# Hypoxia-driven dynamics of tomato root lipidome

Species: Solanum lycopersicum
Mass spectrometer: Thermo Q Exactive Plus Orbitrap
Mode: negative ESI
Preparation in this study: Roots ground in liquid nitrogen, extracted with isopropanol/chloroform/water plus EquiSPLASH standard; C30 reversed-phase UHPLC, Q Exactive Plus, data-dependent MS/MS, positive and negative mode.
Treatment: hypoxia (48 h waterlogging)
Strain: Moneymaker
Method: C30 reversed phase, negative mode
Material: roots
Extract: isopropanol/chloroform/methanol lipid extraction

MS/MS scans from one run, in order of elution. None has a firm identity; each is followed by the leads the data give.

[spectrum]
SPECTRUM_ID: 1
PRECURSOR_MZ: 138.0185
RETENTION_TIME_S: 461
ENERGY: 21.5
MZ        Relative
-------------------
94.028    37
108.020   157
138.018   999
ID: Reads as inorganic or metal-containing ion. A better scan would help confirm this.

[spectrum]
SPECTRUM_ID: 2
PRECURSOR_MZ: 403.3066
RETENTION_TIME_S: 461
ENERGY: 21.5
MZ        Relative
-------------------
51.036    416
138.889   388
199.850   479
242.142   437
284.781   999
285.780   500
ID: Tentative composition C22H43O6-. A better scan would help confirm this. Much of the strong signal is not assigned to this ion.

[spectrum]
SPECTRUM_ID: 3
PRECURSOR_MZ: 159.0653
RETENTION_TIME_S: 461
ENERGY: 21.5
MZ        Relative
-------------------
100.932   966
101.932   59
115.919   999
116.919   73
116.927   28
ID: Reads as inorganic or metal-containing ion. The spectrum may be mixed.

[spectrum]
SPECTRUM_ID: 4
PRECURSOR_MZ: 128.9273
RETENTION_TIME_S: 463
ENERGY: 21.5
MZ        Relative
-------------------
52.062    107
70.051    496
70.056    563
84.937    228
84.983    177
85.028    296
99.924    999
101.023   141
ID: Reads as inorganic or metal-containing ion. A better scan would help confirm this. The spectrum may be mixed.

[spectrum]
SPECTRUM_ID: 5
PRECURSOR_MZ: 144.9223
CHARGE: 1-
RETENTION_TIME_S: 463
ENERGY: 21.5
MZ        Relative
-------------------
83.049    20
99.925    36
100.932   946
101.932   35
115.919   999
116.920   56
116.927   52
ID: Reads as inorganic or metal-containing ion.

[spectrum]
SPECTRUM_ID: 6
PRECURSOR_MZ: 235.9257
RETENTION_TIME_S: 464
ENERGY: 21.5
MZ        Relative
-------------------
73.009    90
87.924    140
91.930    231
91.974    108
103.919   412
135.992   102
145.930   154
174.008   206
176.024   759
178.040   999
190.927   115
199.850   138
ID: Reads as inorganic or metal-containing ion. A better scan would help confirm this.

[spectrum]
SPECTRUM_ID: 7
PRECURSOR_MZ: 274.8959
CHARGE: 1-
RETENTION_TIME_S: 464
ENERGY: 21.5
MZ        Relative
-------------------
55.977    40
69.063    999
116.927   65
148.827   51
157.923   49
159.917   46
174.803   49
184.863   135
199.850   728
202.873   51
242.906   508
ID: Reads as inorganic or metal-containing ion.

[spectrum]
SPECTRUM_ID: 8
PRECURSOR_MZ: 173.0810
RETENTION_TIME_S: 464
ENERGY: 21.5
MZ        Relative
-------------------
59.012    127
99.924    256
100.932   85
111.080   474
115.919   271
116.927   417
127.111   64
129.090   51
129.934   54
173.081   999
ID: Reads as inorganic or metal-containing ion.
